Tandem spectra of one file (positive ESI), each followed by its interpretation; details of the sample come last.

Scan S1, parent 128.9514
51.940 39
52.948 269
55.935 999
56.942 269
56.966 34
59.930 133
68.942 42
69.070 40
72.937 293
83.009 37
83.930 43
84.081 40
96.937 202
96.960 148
Reads as inorganic or metal-containing ion. Confidence 0.80.

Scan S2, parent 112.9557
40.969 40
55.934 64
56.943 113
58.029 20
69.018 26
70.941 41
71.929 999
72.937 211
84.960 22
Reads as inorganic or metal-containing ion. Confidence 0.80.

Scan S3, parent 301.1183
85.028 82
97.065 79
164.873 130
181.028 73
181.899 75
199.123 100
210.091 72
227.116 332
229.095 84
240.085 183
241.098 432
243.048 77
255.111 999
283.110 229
Likely formula C16H16N2O4 ([M+H]+, ion C16H17N2O4+).

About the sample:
Source: Homo sapiens
MS platform: 6545 Q-TOF LC/MS
Study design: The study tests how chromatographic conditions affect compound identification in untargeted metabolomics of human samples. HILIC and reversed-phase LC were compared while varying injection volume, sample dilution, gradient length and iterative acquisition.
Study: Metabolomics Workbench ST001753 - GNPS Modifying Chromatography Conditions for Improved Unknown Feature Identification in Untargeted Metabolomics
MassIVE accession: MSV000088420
